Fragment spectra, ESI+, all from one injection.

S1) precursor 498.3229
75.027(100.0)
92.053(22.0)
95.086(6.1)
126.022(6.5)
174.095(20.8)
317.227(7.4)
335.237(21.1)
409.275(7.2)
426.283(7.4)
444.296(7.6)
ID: Ion C27H48NO5S+, likely [M+H]+ of C27H47NO5S; structure open. Likely class: Steroids and steroid derivatives. This scan alone may not settle the call. Confidence 0.87. Observed at 4.2 min.
Peak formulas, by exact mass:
- 75.027 = C3H7S+
- 92.053 = C3H10NS+
- 95.086 = C7H11+
- 126.022 = C2H8NO3S+
- 174.095 = C8H16NOS+
- 317.227 = C24H29+ loss of C3H19NO5S
- 335.237 = C24H31O+ loss of C3H17NO4S
- 426.283 = C27H40NOS+ loss of H8O4
Structure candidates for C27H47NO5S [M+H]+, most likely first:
- CSCCNC(=O)CCC(C)C1CCC2C3C(O)C(O)C4CC(O)CCC4(C)C3CC(O)C12C (in silico) 0.11
- none of these 0.89

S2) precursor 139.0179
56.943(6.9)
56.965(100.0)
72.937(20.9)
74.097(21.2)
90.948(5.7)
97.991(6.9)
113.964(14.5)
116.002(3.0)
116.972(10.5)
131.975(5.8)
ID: Likely inorganic or metal-containing ion. Confidence 0.80. Observed at 4.2 min.

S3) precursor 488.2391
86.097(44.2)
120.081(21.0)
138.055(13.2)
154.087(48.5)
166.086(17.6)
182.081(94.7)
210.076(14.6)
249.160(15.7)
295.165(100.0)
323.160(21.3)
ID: By mass alone: 154.087 C8H12NO2+, 138.055 C7H8NO2+, 120.081 C8H10N+, 86.097 C5H12N+. Possible markers: 120.081 (phenylalanine immonium), 86.097 (leucine or isoleucine immonium). Tentative formulas, best first: C25H34N3O7+ (score 0.41, explains 95%). Observed at 4.2 min.

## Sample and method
Organism or sample type: Rattus norvegicus
MS platform: Q Exactive
Preparation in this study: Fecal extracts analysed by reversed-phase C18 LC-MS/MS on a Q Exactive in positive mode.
Sample: material: feces; treatment: control diet
Data set: ONR Primary - Rat - fecal
Keywords: ONR, Stool, metabolomics, sleep, GNPS
